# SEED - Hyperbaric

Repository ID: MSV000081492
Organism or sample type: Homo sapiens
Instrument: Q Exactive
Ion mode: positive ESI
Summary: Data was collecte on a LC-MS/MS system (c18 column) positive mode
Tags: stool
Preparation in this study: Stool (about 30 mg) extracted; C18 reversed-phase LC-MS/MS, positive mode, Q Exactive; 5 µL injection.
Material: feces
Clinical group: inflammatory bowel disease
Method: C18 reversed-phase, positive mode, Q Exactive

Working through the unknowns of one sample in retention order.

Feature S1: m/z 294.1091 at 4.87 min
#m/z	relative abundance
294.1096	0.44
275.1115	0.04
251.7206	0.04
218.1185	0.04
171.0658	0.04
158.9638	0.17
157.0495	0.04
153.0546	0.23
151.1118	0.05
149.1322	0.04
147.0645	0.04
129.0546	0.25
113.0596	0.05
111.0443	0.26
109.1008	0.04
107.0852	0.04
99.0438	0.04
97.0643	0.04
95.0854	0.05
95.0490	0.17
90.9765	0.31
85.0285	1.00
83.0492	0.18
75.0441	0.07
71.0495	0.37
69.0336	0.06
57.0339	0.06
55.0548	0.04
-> Likely Piperyline, O=C(C=CC=Cc1ccc2c(c1)OCO2)N1CCCC1 (C16H17NO3, [M+Na]+). This ion alone may not settle the call. Estimated probability 0.85.
Fragment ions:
57.0339: C3H5O+
69.0336: C4H5O+
71.0495: C4H7O+
75.0441: C3H7O2+
83.0492: C5H7O+
85.0285: C4H5O2+
95.0490: C6H7O+ (loss of C10H10NNaO2)
95.0854: C7H11+ (loss of C9H6NNaO3)
97.0643: C6H9O+ (loss of C10H8NNaO2)
99.0438: C5H7O2+ (loss of C11H10NNaO)
109.1008: C8H13+ (loss of C8H4NNaO3)
111.0443: C6H7O2+ (loss of C10H10NNaO)
113.0596: C6H9O2+ (loss of C10H8NNaO)
129.0546: C6H9O3+ (loss of C10H8NNa)
151.1118: C10H15O+ (loss of C6H2NNaO2)
153.0546: C8H9O3+ (loss of C8H8NNa)
218.1185: C13H16NO2+ (loss of C3HNaO)
294.1096: precursor

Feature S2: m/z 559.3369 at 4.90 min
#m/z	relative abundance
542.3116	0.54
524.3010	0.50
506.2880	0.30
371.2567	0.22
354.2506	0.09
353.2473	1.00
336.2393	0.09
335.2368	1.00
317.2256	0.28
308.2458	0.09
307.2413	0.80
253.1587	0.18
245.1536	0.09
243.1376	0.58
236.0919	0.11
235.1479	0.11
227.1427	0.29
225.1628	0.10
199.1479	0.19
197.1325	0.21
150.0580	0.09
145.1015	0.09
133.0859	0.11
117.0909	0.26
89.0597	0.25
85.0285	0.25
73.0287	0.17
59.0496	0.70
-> C31H47N2O7+; most likely C31H43NO7 as [M+NH4]+. No structure assigned. Likely class: Steroids and steroid derivatives. Estimated probability 0.90.
Fragment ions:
59.0496: C3H7O+
73.0287: C3H5O2+
85.0285: C4H5O2+
117.0909: C6H13O2+
145.1015: C11H13+
197.1325: C15H17+
199.1479: C15H19+
225.1628: C17H21+
227.1427: C16H19O+
235.1479: C18H19+
236.0919: C12H14NO4+
243.1376: C16H19O2+
245.1536: C16H21O2+
253.1587: C18H21O+
307.2413: C23H31+
317.2256: C24H29+
335.2368: C24H31O+
353.2473: C24H33O2+
371.2567: C24H35O3+ (loss of C7H12N2O4)
506.2880: C31H40NO5+ (loss of 2 H2O + NH3)
524.3010: C31H42NO6+ (loss of H2O + NH3)
542.3116: C31H44NO7+ (loss of NH3)
Structure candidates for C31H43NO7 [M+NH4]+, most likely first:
CC(CCC(=O)Nc1ccc(O)c(C(=O)O)c1)C1CCC2C3C(=O)CC4CC(O)CCC4(C)C3CC(O)C12C (in silico) 20%
something else 80%

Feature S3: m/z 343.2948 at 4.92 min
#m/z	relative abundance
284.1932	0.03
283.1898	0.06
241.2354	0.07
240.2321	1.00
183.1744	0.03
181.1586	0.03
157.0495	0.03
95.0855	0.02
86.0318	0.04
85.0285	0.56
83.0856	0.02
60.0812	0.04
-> Composition C19H39N2O3+; not identified further. A better scan would help confirm this. Estimated probability 0.91.
Fragment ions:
85.0285: C4H5O2+
240.2321: C15H30NO+ (loss of C4H9NO2)

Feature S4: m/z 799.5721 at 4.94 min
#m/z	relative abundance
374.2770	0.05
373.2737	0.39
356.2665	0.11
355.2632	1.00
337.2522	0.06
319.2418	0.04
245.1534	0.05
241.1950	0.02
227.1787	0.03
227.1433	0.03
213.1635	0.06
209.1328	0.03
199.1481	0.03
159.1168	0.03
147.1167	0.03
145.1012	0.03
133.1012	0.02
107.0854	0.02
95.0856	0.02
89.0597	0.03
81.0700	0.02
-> Tentative composition C48H79O9+. This ion alone may not settle the call. Estimated probability 0.64.
Fragment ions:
213.1635: C16H21+
245.1534: C16H21O2+
319.2418: C24H31+
337.2522: C24H33O+
355.2632: C24H35O2+
373.2737: C24H37O3+

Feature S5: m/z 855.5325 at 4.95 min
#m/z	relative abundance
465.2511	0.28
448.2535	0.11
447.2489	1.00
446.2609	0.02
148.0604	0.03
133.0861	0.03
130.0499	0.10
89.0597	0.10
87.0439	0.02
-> Fragments with one fitting formula: 130.0499 C5H8NO3+, 89.0597 C4H9O2+.

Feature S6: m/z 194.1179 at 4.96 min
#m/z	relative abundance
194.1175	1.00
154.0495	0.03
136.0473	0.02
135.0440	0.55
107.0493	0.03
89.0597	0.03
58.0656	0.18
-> [M]+ of C11H16NO2; best candidate, uncertain: (4-carboxyphenyl)methyl-trimethylazanium, C[N+](C)(C)Cc1ccc(C(=O)O)cc1. Estimated probability 0.58.
Fragment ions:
58.0656: C3H8N+ (loss of C8H8O2)
107.0493: C7H7O+ (loss of C4H9NO)
135.0440: C8H7O2+ (loss of C3H9N)
194.1175: precursor
Structure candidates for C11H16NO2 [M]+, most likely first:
(4-carboxyphenyl)methyl-trimethylazanium, C[N+](C)(C)Cc1ccc(C(=O)O)cc1 58%
(3-carboxyphenyl)methyl-trimethylazanium, C[N+](C)(C)Cc1cccc(C(=O)O)c1 6%
something else 36%

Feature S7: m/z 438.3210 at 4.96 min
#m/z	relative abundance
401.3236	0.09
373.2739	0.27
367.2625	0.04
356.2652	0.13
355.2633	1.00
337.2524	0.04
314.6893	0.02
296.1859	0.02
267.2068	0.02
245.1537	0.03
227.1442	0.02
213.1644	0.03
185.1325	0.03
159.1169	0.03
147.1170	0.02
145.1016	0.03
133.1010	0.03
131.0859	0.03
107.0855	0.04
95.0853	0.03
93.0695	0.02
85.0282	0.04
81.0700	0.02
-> Tentative composition C25H44NO5+. Estimated probability 0.59.
Fragment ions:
355.2633: C24H35O2+ (loss of CH9NO3)
367.2625: C25H35O2+ (loss of H9NO3)
373.2739: C24H37O3+ (loss of CH7NO2)

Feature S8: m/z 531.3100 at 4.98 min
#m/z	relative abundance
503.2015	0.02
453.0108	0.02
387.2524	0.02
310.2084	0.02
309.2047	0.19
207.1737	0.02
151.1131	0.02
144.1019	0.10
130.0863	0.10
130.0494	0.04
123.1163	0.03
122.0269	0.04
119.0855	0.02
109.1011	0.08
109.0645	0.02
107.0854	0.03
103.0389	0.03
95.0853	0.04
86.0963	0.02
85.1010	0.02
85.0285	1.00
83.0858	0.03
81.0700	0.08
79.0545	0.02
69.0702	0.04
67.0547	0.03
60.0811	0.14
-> Candidate ion formulas, none certain: C26H47N2O7S+ 0.38. Fragments with one fitting formula: 144.1019 C7H14NO2+, 130.0863 C6H12NO2+, 109.1011 C8H13+, 85.0285 C4H5O2+, 81.0700 C6H9+, 60.0811 C3H10N+.

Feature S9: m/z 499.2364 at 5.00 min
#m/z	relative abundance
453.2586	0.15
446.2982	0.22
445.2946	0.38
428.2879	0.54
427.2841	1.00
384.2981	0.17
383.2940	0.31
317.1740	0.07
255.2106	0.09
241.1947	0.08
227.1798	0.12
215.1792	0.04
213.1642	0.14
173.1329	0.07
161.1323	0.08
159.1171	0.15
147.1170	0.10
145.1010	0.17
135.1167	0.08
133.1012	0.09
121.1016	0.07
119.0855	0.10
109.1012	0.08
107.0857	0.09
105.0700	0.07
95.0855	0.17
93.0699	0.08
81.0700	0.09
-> Fragments with one fitting formula: 173.1329 C13H17+, 161.1323 C12H17+, 159.1171 C12H15+, 147.1170 C11H15+, 145.1010 C11H13+, 135.1167 C10H15+, 133.1012 C10H13+, 121.1016 C9H13+, 119.0855 C9H11+, 109.1012 C8H13+, 107.0857 C8H11+, 105.0700 C8H9+, 95.0855 C7H11+, 93.0699 C7H9+, 81.0700 C6H9+.

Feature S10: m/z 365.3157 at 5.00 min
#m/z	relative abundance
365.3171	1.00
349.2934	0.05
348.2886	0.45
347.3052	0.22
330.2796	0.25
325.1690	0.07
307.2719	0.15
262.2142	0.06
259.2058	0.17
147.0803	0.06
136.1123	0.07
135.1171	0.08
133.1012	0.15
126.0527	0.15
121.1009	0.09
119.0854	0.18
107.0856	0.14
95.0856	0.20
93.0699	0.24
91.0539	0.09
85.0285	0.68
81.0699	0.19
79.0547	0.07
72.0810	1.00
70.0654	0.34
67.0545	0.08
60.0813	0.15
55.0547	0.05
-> Tentatively the lipid FA 18:3;O amide of putrescine (C22H40N2O2, [M+H]+). Estimated probability 0.80.
Fragment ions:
55.0547: C4H7+
60.0813: C3H10N+
67.0545: C5H7+
70.0654: C4H8N+
72.0810: C4H10N+
79.0547: C6H7+
81.0699: C6H9+
85.0285: C4H5O2+
91.0539: C7H7+
93.0699: C7H9+
95.0856: C7H11+
107.0856: C8H11+
119.0854: C9H11+
121.1009: C9H13+
133.1012: C10H13+
135.1171: C10H15+
136.1123: C9H14N+
147.0803: C10H11O+
330.2796: C22H36NO+ (loss of H2O + NH3)
347.3052: C22H39N2O+ (loss of H2O)
348.2886: C22H38NO2+ (loss of NH3)
365.3171: precursor

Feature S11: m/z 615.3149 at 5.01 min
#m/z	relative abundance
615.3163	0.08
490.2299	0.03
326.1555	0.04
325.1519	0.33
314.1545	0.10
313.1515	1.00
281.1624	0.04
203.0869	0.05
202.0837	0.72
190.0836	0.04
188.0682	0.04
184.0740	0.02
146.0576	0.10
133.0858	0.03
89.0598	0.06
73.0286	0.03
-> Likely Urobilinogen, CCC1=C(C)C(Cc2[nH]c(Cc3[nH]c(CC4NC(=O)C(C)=C4CC)c(C)c3CCC(=O)O)c(CCC(=O)O)c2C)NC1=O (C33H44N4O6, [M+Na]+). Likely class: Tetrapyrroles and derivatives. Estimated probability 0.73.
Fragment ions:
146.0576: C7H9NNaO+
190.0836: C9H13NNaO2+
202.0837: C10H13NNaO2+
281.1624: C16H22N2NaO+
615.3163: precursor
Structure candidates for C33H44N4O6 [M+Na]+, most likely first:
Urobilinogen, CCC1=C(C)C(Cc2[nH]c(Cc3[nH]c(CC4NC(=O)C(C)=C4CC)c(C)c3CCC(=O)O)c(CCC(=O)O)c2C)NC1=O 73%
CCC1=C(C)C(Cc2[nH]c(Cc3[nH]c(CC4NC(=O)C(CC)=C4C)c(C)c3CCC(=O)O)c(CCC(=O)O)c2C)NC1=O 8%
something else 19%

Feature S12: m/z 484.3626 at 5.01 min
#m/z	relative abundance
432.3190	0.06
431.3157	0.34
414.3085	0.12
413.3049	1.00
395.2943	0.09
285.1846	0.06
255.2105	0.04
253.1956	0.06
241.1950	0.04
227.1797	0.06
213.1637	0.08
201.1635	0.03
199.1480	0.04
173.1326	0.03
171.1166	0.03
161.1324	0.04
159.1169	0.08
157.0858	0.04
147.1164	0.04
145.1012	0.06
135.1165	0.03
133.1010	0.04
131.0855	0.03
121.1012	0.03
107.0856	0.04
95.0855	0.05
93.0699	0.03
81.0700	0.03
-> Likely CC(CCCC(CO)C(=O)O)C1CCC2C3C(O)CC4CC(O)CCC4(C)C3CC(O)C12C or a close isomer (C27H46O6, [M+NH4]+). Likely class: Steroids and steroid derivatives. Estimated probability 0.90.
Fragment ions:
95.0855: C7H11+
145.1012: C11H13+
147.1164: C11H15+
159.1169: C12H15+
161.1324: C12H17+
213.1637: C16H21+
227.1797: C17H23+
241.1950: C18H25+
253.1956: C19H25+
395.2943: C27H39O2+ (loss of H11NO4)
413.3049: C27H41O3+ (loss of H9NO3)
431.3157: C27H43O4+ (loss of 2 H2O + NH3)
Structure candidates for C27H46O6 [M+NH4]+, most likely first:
CC(CCC(O)C(C)C(=O)O)C1CCC2C3C(O)CC4CC(O)CCC4(C)C3CC(O)C12C 24%
CC(CCCC(CO)C(=O)O)C1CCC2C3C(O)CC4CC(O)CCC4(C)C3CC(O)C12C 13%
CC(CC(O)CC(C)C1CCC2C3C(O)CC4CC(O)CCC4(C)C3CC(O)C12C)C(=O)O 4%
CC(CCCC(C)C1CCC2C3C(O)CC4CC(O)C(O)CC4(C)C3CC(O)C12C)C(=O)O 3%
something else 56%

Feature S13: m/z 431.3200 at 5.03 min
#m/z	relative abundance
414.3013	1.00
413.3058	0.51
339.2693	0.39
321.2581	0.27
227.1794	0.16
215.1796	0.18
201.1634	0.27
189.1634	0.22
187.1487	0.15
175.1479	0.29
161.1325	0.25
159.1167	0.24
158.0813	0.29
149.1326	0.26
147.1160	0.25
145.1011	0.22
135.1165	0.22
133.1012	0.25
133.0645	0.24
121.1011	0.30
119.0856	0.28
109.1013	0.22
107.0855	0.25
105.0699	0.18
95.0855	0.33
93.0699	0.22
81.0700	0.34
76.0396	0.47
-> Fragments with one fitting formula: 161.1325 C12H17+, 159.1167 C12H15+, 158.0813 C7H12NO3+, 149.1326 C11H17+, 145.1011 C11H13+, 135.1165 C10H15+, 133.1012 C10H13+, 121.1011 C9H13+, 119.0856 C9H11+, 109.1013 C8H13+, 107.0855 C8H11+, 105.0699 C8H9+, 95.0855 C7H11+, 93.0699 C7H9+, 81.0700 C6H9+, 76.0396 C2H6NO2+.

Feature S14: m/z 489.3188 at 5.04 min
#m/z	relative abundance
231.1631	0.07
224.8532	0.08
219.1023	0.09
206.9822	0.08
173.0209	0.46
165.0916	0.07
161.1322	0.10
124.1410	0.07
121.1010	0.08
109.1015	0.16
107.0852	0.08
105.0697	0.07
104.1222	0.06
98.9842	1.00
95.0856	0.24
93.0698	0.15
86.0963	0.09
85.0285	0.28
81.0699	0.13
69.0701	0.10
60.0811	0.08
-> Tentative composition C27H46NaO6+. This ion alone may not settle the call. Estimated probability 0.75.
Fragment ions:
69.0701: C5H9+
81.0699: C6H9+
85.0285: C4H5O2+
93.0698: C7H9+
95.0856: C7H11+
105.0697: C8H9+
107.0852: C8H11+
109.1015: C8H13+
121.1010: C9H13+
161.1322: C12H17+
165.0916: C10H13O2+
173.0209: C8H6NaO3+
219.1023: C13H15O3+

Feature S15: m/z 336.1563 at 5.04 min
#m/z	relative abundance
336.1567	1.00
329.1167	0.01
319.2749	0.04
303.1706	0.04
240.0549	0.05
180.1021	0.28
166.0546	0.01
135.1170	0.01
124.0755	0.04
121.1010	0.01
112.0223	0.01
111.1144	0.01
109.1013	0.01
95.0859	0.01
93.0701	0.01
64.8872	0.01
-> C19H23NNaO3+; most likely C19H23NO3 as [M+Na]+. No structure assigned. Likely class: Phenols. This ion alone may not settle the call. Estimated probability 0.85.
Fragment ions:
95.0859: C7H11+
109.1013: C8H13+
121.1010: C9H13+
124.0755: C7H10NO+
180.1021: C10H14NO2+ (loss of C9H9NaO)
336.1567: precursor

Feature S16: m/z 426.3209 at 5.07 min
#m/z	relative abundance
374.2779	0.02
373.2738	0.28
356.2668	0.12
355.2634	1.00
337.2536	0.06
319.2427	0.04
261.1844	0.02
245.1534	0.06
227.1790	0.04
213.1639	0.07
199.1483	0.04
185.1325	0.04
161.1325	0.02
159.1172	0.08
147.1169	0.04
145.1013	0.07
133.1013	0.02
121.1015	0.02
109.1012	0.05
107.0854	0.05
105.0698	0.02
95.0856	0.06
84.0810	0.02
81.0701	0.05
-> Likely Muricholic acid, CC(CCC(=O)O)C1CCC2C3C(O)C(O)C4CC(O)CCC4(C)C3CCC12C (C24H40O5, [M+NH4]+). Likely class: Steroids and steroid derivatives. Estimated probability 0.71.
Fragment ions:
81.0701: C6H9+
95.0856: C7H11+
107.0854: C8H11+
109.1012: C8H13+
145.1013: C11H13+
147.1169: C11H15+
159.1172: C12H15+
213.1639: C16H21+
337.2536: C24H33O+ (loss of H11NO4)
355.2634: C24H35O2+ (loss of H9NO3)
373.2738: C24H37O3+ (loss of 2 H2O + NH3)
Structure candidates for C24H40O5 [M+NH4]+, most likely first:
Muricholic acid, CC(CCC(=O)O)C1CCC2C3C(O)C(O)C4CC(O)CCC4(C)C3CCC12C 71%
CC(CCC(=O)O)C1CCC2C3C(O)CC4CC(O)CCC4(C)C3C(O)CC12C 5%
something else 24%

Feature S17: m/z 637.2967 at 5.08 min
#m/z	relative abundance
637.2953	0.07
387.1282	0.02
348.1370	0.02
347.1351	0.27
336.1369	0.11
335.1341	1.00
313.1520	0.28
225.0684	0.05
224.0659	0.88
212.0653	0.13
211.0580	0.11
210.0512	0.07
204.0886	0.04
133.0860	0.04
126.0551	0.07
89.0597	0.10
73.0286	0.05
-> Fragments with one fitting formula: 126.0551 C6H8NO2+, 89.0597 C4H9O2+.

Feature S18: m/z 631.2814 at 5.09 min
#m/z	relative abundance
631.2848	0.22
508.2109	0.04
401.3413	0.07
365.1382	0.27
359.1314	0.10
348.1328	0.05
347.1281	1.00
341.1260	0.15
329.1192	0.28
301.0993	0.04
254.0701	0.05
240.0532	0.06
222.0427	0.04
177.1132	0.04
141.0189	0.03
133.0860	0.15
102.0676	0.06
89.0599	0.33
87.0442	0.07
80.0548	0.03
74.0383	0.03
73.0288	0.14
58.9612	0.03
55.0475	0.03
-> Fragments with one fitting formula: 133.0860 C6H13O3+, 89.0599 C4H9O2+, 87.0442 C4H7O2+, 73.0288 C3H5O2+.

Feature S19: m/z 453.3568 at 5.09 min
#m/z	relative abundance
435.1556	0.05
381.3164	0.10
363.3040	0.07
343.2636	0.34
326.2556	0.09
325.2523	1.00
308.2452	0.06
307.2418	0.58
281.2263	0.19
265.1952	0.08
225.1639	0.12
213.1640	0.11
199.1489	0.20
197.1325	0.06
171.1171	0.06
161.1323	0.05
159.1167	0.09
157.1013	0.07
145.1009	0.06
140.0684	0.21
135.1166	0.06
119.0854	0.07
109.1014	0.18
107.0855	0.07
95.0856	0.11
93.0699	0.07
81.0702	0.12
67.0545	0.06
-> Composition C27H49O5+; not identified further. Much of the strong signal is not assigned to this ion.
